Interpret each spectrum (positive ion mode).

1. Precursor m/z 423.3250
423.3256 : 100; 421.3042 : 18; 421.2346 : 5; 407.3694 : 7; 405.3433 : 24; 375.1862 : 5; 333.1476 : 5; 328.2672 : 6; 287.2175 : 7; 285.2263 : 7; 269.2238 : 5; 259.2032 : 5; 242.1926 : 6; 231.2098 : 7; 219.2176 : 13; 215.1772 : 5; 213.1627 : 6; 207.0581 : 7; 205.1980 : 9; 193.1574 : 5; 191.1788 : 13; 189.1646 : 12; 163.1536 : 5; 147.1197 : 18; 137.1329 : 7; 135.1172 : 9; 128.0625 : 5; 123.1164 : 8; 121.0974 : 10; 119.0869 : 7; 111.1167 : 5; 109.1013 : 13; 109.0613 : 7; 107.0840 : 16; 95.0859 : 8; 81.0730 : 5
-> Best ion formula, uncertain: C29H43O2+. The call may need more than this one scan. It comes off at 630 s.

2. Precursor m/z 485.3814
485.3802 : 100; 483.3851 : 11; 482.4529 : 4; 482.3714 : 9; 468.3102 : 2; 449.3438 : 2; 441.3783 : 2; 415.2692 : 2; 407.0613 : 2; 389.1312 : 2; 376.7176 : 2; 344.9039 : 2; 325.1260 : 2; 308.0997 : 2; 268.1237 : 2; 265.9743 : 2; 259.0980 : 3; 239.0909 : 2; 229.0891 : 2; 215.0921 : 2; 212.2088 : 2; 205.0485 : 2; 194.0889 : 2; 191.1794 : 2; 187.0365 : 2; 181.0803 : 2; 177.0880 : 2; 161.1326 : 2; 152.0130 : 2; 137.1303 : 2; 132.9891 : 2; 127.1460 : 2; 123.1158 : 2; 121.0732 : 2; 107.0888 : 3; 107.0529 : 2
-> Best ion formula, uncertain: C26H54NaO6+. This ion alone may not settle the call. It comes off at 632 s.

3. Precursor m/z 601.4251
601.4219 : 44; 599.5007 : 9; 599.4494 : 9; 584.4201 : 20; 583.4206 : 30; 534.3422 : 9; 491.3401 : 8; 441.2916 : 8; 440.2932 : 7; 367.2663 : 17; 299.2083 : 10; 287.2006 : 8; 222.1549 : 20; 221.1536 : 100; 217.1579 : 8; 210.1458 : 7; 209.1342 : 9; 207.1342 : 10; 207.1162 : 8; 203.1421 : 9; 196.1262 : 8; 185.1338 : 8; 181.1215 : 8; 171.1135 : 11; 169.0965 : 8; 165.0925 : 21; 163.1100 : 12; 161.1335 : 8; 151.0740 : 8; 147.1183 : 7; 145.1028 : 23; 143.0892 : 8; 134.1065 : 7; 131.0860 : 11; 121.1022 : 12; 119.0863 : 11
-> Ion formula C40H57O4+; adduct and structure open. A better scan would help confirm this. It comes off at 633 s.

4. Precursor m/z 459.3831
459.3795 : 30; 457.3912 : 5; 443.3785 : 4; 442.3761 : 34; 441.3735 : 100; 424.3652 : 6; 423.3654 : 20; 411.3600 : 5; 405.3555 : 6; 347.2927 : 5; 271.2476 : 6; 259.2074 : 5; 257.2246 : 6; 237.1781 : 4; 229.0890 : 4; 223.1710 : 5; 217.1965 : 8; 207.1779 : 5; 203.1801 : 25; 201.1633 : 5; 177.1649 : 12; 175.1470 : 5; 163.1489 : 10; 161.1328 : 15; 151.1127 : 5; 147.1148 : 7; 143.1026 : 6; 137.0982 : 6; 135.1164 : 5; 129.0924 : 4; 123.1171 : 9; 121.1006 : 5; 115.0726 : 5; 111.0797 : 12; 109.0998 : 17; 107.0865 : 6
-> C30H51O3+; most likely C30H50O3 as [M+H]+. No structure assigned. It comes off at 634 s.
Possible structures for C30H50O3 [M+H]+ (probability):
- soyasapogenol B, CC1(C)CC(O)C2(C)CCC3(C)C(=CCC4C5(C)CCC(O)C(C)(CO)C5CCC43C)C2C1 0.38
- something else 0.62
Fragment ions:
- 111.0797: C7H11O+
- 121.1006: C9H13+
- 123.1171: C9H15+
- 135.1164: C10H15+
- 161.1328: C12H17+
- 163.1489: C12H19+
- 175.1470: C13H19+
- 201.1633: C15H21+
- 203.1801: C15H23+
- 347.2927: C23H39O2+
- 411.3600: C29H47O+ loss of CH4O2
- 441.3735: C30H49O2+ loss of H2O
- 459.3795: C30H51O3+ (precursor)

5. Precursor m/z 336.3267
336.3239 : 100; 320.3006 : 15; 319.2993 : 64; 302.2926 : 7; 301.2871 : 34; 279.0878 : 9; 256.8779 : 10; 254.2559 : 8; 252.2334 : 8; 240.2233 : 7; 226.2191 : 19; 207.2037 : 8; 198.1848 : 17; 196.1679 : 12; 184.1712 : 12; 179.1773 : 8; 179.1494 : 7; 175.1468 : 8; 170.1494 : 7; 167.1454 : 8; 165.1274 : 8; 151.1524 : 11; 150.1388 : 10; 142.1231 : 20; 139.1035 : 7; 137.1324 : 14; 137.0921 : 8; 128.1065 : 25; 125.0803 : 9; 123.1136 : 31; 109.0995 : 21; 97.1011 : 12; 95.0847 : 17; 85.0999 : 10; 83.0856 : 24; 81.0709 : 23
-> A weak lead: FA 22:2 amide, C22H41NO, [M+H]+. It comes off at 635 s.

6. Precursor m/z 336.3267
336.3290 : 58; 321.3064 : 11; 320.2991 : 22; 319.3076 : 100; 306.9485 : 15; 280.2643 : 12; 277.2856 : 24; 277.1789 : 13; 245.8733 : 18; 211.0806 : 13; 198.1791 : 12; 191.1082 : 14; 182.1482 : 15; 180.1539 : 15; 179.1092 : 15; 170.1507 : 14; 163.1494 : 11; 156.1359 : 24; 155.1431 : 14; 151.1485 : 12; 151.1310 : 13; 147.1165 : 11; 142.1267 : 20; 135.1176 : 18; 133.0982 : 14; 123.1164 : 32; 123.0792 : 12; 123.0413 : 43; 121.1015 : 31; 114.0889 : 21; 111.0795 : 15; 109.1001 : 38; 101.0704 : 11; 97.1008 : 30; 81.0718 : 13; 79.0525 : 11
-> Losses from the precursor: C4H8 to 280.2643. Small ions: 155.1431 C10H19O+, 151.1485 C11H19+, 123.1164 C9H15+, 121.1015 C9H13+, 101.0704 C4H9N2O+, 97.1008 C7H13+. No formula scored well. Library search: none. It comes off at 636 s.

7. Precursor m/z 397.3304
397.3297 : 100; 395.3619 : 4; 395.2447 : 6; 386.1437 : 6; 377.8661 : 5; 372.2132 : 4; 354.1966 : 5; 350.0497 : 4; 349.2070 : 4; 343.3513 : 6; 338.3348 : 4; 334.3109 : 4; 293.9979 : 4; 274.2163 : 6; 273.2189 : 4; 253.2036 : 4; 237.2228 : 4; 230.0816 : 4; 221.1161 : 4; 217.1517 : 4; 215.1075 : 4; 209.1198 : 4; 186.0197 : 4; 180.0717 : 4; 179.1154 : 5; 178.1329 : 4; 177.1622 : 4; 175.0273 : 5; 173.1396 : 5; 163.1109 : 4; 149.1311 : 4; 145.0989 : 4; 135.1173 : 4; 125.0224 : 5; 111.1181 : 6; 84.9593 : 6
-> Best ion formula, uncertain: C22H46NaO4+. This ion alone may not settle the call. It comes off at 636 s.

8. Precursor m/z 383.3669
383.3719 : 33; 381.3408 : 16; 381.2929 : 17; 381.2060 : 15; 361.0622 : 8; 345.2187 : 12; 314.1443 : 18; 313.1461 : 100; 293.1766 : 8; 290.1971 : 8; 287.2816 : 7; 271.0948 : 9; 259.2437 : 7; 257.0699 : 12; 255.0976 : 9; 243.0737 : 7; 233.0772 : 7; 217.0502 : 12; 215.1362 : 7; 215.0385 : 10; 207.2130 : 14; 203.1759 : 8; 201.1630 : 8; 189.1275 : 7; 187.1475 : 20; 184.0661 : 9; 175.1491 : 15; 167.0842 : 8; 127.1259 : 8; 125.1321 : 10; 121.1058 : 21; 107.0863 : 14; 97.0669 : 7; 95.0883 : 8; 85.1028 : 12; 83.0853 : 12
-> Small ions: 125.1321 C9H17+, 83.0853 C6H11+. No formula scored well. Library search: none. It comes off at 638 s.

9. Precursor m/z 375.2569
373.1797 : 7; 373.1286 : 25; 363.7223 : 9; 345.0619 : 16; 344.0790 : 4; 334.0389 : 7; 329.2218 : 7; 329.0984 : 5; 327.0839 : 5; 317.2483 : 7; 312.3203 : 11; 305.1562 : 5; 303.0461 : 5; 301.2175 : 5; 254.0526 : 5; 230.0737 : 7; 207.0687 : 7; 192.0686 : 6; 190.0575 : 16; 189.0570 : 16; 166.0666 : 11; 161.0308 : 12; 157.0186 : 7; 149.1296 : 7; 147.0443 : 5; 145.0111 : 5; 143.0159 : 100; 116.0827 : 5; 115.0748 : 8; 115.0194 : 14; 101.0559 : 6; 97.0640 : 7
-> Best ion formula, uncertain: C20H39O4S+. It comes off at 640 s.
Fragment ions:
- 97.0640: C6H9O+
- 115.0748: C6H11O2+
- 143.0159: C6H7O2S+
- 189.0570: C8H13O3S+
- 207.0687: C8H15O4S+

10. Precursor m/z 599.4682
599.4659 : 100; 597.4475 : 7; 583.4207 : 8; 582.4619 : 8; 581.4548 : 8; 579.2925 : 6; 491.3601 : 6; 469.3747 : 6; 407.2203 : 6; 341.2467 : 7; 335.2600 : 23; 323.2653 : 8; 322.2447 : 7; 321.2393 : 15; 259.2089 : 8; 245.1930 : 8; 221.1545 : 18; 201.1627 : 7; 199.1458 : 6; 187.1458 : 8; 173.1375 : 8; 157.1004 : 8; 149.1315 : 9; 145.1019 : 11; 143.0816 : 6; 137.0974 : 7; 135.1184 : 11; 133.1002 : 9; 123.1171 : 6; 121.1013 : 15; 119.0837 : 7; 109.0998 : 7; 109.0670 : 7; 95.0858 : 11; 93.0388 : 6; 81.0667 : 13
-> Best ion formula, uncertain: C38H63O5+. It comes off at 640 s.

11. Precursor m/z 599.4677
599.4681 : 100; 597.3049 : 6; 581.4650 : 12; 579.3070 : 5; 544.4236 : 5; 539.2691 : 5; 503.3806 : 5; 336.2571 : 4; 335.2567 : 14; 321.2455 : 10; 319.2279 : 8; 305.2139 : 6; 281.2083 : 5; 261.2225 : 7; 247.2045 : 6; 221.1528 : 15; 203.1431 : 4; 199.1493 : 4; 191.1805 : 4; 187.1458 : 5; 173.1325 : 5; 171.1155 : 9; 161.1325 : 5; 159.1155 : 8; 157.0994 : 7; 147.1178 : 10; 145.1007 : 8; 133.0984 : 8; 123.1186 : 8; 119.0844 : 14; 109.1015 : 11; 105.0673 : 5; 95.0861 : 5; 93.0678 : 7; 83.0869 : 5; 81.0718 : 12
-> Ion formula C38H63O5+; adduct and structure open. It comes off at 641 s.

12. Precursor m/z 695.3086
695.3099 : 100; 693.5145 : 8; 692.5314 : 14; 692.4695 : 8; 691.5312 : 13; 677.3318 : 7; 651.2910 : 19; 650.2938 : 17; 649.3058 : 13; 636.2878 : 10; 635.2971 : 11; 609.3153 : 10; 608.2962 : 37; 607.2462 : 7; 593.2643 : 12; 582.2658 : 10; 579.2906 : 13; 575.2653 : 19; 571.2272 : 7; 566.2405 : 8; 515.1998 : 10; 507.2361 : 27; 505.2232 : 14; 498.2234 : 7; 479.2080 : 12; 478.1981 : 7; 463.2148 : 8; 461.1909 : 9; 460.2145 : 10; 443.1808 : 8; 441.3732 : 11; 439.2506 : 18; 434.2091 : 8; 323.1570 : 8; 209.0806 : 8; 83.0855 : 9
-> Small ions: 83.0855 C6H11+. No formula scored well. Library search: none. It comes off at 643 s.

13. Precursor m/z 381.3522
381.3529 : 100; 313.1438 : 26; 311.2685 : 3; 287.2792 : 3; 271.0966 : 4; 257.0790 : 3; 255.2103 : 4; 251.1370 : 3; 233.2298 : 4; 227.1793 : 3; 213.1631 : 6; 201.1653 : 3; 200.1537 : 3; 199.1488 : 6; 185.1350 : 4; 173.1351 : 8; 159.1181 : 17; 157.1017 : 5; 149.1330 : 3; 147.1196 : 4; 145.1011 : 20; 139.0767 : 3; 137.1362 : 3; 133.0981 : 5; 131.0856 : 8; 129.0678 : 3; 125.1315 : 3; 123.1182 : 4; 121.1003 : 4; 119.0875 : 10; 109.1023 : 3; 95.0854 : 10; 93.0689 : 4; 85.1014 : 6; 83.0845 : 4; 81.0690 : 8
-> Best ion formula, uncertain: C28H45+. A better scan would help confirm this. It comes off at 647 s.

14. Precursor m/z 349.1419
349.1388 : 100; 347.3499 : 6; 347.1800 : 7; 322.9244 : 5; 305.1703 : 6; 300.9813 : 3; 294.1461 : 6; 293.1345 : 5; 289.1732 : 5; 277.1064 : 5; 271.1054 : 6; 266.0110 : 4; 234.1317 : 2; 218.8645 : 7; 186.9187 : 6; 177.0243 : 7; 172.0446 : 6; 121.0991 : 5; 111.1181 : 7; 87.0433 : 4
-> Ion formula C20H22NaO4+; adduct and structure open. This ion alone may not settle the call. It comes off at 648 s.

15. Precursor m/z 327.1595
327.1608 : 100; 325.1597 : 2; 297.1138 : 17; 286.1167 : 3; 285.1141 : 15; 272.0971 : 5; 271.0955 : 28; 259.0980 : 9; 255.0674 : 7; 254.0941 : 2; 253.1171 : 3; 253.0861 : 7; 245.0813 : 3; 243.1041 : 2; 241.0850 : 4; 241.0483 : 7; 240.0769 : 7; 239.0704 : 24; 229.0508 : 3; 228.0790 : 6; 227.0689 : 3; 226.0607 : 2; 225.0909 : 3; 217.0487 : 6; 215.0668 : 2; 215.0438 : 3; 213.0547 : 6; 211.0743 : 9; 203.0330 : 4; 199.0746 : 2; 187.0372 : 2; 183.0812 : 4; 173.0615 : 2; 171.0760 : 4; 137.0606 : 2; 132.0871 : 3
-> Losses from the precursor: C4H8 to 271.0955. No formula scored well. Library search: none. It comes off at 648 s.

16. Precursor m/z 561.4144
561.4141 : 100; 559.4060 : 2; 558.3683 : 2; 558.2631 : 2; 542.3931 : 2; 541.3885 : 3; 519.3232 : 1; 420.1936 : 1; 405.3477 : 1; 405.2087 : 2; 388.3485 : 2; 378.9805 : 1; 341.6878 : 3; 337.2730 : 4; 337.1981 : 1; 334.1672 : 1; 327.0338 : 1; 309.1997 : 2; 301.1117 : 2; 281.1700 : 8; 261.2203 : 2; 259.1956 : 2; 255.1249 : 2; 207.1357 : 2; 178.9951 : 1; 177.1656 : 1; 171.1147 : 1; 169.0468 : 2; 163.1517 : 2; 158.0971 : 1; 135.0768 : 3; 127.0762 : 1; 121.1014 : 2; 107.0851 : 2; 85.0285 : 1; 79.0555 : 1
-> Best ion formula, uncertain: C34H57O6+. It comes off at 649 s.

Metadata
Organism or sample type: Citrus sinensis
Mass spectrometer: maXis 4G
Preparation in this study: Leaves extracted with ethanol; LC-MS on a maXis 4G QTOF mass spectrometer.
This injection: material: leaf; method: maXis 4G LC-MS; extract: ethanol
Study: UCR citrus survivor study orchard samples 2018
